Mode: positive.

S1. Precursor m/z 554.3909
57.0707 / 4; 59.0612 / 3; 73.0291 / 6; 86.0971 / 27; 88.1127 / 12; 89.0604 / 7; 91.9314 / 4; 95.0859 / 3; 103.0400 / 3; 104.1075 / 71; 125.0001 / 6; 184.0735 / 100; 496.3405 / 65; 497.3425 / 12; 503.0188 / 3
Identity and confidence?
Peaks explained: 496.3405 C24H51NO7P+, 104.1075 C5H14NO+, 88.1127 C5H14N+, 86.0971 C5H12N+. C26H57N3O7P+; most likely C26H53N2O7P as [M+NH4]+. No structure assigned. RT 4.1 min.

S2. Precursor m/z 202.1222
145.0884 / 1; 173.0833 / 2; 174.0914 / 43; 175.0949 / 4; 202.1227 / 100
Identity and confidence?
Precursor loses C2H4 to 174.0914. Tentatively 6-ethoxy-2,4-dimethylquinoline, CCOc1ccc2nc(C)cc(C)c2c1 (C13H15NO, [M+H]+). RT 4.2 min.
Possible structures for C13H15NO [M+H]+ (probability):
- 67% 6-ethoxy-2,4-dimethylquinoline, CCOc1ccc2nc(C)cc(C)c2c1
- 33% something else

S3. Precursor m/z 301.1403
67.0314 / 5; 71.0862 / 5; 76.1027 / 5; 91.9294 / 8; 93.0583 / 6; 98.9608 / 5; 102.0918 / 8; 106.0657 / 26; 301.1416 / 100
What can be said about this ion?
By mass alone: 106.0657 C7H8N+, 71.0862 C5H11+. Formula: undetermined. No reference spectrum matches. RT 4.2 min.

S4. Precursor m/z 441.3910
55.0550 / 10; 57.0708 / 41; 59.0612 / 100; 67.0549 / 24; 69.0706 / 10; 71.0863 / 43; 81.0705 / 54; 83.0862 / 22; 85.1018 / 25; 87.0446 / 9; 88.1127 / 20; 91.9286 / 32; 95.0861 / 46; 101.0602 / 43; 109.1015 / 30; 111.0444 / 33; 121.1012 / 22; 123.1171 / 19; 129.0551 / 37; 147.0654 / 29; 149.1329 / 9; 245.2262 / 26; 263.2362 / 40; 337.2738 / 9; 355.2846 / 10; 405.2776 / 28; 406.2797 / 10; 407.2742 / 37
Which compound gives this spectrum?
Assigned ions: 129.0551 C6H9O3+, 101.0602 C5H9O2+, 95.0861 C7H11+, 81.0705 C6H9+, 71.0863 C5H11+, 57.0708 C4H9+. C27H53O4+; most likely C27H52O4 as [M+H]+. No structure assigned. RT 4.2 min.

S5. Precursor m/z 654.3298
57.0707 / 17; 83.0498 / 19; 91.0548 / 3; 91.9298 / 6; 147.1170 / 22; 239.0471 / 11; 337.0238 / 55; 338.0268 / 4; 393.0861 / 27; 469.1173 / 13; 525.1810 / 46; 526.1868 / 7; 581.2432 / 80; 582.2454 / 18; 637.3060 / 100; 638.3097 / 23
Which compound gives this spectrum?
Precursor loses NH3 to 637.3060. Tentatively CC(C)(C)c1ccc(OP2(=O)OCC3(CO2)COP(=O)(Oc2ccc(C(C)(C)C)cc2C(C)(C)C)OC3)c(C(C)(C)C)c1 (C33H50O8P2, [M+NH4]+). RT 4.2 min.
Possible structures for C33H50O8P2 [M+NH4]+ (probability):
- 64% CC(C)(C)c1ccc(OP2(=O)OCC3(CO2)COP(=O)(Oc2ccc(C(C)(C)C)cc2C(C)(C)C)OC3)c(C(C)(C)C)c1
- 36% something else

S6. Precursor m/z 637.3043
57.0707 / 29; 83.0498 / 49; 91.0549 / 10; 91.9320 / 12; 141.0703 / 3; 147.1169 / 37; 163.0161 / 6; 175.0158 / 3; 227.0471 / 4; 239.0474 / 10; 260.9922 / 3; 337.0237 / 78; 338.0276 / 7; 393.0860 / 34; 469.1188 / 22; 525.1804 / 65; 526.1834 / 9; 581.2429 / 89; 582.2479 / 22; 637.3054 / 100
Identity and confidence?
Precursor loses C4H8 to 581.2429. Peaks explained: 581.2429 C29H43O8P2+, 525.1804 C25H35O8P2+, 147.1169 C11H15+, 83.0498 C5H7O+. Tentative composition C33H51O8P2+. RT 4.2 min.

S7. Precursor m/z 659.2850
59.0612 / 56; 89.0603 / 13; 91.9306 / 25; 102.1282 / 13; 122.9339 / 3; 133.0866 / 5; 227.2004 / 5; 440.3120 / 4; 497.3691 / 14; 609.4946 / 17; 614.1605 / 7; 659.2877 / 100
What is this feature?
Tentative composition C33H50NaO8P2+. This ion alone may not settle the call. RT 4.2 min.

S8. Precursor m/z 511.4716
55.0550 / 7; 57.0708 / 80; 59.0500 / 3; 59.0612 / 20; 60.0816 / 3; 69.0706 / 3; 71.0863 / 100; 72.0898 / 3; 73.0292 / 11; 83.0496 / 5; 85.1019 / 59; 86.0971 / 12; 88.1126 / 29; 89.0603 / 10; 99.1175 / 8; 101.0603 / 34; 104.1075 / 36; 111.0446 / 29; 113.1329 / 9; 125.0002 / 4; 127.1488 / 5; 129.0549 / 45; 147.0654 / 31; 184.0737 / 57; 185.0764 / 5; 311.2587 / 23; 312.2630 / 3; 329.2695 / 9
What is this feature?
By mass alone: 85.1019 C6H13+, 71.0863 C5H11+, 57.0708 C4H9+. Formula: undetermined. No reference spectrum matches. RT 4.3 min.

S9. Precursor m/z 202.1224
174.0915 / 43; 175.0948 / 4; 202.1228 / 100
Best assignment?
Precursor loses C2H4 to 174.0915. Tentatively 6-ethoxy-2,4-dimethylquinoline, CCOc1ccc2nc(C)cc(C)c2c1 (C13H15NO, [M+H]+). Class: Quinolines and derivatives. RT 4.3 min.
Possible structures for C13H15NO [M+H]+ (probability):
- 67% 6-ethoxy-2,4-dimethylquinoline, CCOc1ccc2nc(C)cc(C)c2c1
- 33% something else

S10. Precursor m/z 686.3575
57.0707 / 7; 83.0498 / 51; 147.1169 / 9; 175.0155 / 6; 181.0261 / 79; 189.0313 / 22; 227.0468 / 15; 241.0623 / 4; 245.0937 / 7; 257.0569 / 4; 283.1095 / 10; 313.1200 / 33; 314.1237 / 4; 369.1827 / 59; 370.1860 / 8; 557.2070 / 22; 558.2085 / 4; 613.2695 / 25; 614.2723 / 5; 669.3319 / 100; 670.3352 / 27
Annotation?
Precursor loses NH3 to 669.3319. Peaks explained: 669.3319 C34H55O9P2+, 613.2695 C30H47O9P2+, 369.1827 C19H30O5P+, 313.1200 C15H22O5P+, 181.0261 C5H10O5P+, 83.0498 C5H7O+. C34H58NO9P2+; most likely C34H54O9P2 as [M+NH4]+. No structure assigned. RT 4.3 min.

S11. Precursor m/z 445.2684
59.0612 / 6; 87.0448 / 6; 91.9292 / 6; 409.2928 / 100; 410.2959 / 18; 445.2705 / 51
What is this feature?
Precursor loses HCl to 409.2928. By mass alone: 87.0448 C4H7O2+, 59.0612 C2H7N2+. Formula: undetermined. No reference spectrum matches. RT 4.4 min.

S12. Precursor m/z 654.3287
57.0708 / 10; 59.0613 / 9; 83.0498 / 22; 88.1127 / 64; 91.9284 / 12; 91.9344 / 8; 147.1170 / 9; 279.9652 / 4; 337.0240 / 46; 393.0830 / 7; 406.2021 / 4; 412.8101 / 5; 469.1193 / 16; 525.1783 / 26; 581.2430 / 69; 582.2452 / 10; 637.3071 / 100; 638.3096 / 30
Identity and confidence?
Precursor loses NH3 to 637.3071. Fragments: 637.3071 C33H51O8P2+, 581.2430 C29H43O8P2+, 525.1783 C25H35O8P2+, 469.1193 C21H27O8P2+, 83.0498 C5H7O+, 57.0708 C4H9+. Tentative composition C33H54NO8P2+. RT 4.4 min.

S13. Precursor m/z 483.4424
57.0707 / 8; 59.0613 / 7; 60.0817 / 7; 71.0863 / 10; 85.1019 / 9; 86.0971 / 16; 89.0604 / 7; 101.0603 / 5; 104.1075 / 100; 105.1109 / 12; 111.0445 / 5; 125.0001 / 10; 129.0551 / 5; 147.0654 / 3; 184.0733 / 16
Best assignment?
By mass alone: 104.1075 C5H14NO+, 86.0971 C5H12N+, 71.0863 C5H11+. Commonly read as 104.1075 (choline), though other structures fit. Formula: undetermined. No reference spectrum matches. RT 4.4 min.

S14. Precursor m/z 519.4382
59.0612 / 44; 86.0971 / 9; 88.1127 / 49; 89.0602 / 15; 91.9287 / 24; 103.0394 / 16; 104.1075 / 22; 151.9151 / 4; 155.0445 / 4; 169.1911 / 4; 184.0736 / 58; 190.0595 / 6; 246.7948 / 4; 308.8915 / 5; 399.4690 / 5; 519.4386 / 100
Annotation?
By mass alone: 104.1075 C5H14NO+, 88.1127 C5H14N+, 59.0612 C2H7N2+. Commonly read as 104.1075 (choline), though other structures fit. Formula: undetermined. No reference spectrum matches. RT 4.4 min.

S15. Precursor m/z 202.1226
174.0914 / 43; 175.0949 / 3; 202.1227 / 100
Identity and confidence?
Precursor loses C2H4 to 174.0914. Tentatively 6-ethoxy-2,4-dimethylquinoline, CCOc1ccc2nc(C)cc(C)c2c1 (C13H15NO, [M+H]+). RT 4.5 min.
Possible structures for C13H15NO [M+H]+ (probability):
- 66% 6-ethoxy-2,4-dimethylquinoline, CCOc1ccc2nc(C)cc(C)c2c1
- 34% something else

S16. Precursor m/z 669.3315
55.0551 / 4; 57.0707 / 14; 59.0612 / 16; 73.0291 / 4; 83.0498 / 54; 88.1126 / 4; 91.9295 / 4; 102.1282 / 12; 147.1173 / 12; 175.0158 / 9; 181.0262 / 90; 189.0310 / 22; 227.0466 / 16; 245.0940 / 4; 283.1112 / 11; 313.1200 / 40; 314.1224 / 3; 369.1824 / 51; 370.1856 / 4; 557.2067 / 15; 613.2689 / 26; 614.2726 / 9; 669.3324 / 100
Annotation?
Precursor loses C4H8 to 613.2689. C34H55O9P2+; most likely C34H54O9P2 as [M+H]+. No structure assigned. This scan alone may not settle the call. RT 4.5 min.
Possible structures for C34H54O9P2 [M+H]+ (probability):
- 15% COP(=O)(OCC1(CO)COP(=O)(Oc2ccc(C(C)(C)C)cc2C(C)(C)C)OC1)Oc1ccc(C(C)(C)C)cc1C(C)(C)C (in silico)
- 85% something else

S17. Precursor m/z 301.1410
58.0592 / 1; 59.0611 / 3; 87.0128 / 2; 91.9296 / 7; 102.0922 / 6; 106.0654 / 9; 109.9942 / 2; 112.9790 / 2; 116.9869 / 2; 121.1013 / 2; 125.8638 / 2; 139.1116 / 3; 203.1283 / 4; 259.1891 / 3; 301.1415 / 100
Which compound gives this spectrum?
By mass alone: 121.1013 C9H13+, 106.0654 C7H8N+, 59.0611 C2H7N2+. Formula: undetermined. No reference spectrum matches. RT 4.5 min.

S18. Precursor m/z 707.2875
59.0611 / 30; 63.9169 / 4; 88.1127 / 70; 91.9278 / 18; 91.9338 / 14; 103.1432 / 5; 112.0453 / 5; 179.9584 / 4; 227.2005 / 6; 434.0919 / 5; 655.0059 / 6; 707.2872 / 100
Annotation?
By mass alone: 88.1127 C5H14N+, 59.0611 C2H7N2+. Formula: undetermined. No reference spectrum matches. RT 4.5 min.

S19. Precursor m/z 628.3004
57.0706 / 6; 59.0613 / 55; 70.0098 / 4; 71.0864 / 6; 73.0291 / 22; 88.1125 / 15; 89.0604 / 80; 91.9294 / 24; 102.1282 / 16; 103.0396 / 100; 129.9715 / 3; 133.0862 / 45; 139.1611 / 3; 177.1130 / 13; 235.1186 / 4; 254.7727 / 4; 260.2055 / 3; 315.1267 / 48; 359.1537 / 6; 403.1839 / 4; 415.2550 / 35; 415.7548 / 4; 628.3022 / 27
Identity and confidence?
By mass alone: 103.0396 C4H7O3+, 89.0604 C4H9O2+, 59.0613 C2H7N2+. Commonly read as 89.0604 (polyethylene glycol unit), though other structures fit. Formula: undetermined. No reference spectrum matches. RT 4.5 min.

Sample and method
Species: Homo sapiens
MS platform: Q-Exactive
Preparation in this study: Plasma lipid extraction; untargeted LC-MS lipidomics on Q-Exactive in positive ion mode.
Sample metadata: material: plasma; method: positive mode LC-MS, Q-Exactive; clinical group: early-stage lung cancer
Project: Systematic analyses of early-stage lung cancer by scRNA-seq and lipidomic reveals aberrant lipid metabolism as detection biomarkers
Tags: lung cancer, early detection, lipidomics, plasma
